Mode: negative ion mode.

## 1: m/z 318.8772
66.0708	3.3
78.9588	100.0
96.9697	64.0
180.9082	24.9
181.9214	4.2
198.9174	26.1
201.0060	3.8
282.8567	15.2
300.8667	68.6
Likely inorganic or metal-containing ion.

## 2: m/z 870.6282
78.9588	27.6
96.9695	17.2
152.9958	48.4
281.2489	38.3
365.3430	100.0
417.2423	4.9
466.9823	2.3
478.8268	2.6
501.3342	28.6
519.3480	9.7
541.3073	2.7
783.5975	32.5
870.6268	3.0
Ion formula probably C48H89NO10P-. Class: Glycerophospholipids.
Fragment ions: m/z 78.9588 O3P-; m/z 96.9695 H2O4P-; m/z 152.9958 C3H6O5P-; m/z 281.2489 C18H33O2-; m/z 365.3430 C24H45O2-; m/z 501.3342 C27H50O6P-; m/z 870.6268 precursor

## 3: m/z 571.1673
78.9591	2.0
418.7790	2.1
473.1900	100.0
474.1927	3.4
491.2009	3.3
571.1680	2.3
Tentative formulas, best first: C19H32N4O14P-, score 0.09. Neutral losses: H3PO4 to 473.1900.

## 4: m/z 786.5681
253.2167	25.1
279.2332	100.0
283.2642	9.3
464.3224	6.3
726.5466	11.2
A weak lead: PC O-34:3, C42H80NO7P, [M+HCOO]-.
Fragment ions: m/z 253.2167 C16H29O2-; m/z 279.2332 C18H31O2-; m/z 283.2642 C18H35O2-; m/z 726.5466 C41H77NO7P- loss of C2H4O2

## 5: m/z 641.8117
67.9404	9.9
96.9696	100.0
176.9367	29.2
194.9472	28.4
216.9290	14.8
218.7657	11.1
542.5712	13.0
Likely inorganic or metal-containing ion.

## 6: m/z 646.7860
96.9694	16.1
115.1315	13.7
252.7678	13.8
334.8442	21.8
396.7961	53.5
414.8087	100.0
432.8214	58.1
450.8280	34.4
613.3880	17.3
Likely inorganic or metal-containing ion.

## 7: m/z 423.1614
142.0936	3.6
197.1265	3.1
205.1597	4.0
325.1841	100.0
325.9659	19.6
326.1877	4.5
Tentative formulas, best first: C19H25FN4O4P-, score 0.10. Neutral losses: H3PO4 to 325.1841.

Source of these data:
Organism or sample type: Homo sapiens
Acquired on: Thermo Q Exactive Orbitrap
Preparation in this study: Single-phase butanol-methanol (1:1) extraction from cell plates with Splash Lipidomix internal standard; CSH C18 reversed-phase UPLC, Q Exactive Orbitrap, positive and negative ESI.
Extract: butanol-methanol (1:1)
Strain: LNCaP AI
Material: LNCaP AI cells
Method: negative polarity, reversed-phase C18
Sample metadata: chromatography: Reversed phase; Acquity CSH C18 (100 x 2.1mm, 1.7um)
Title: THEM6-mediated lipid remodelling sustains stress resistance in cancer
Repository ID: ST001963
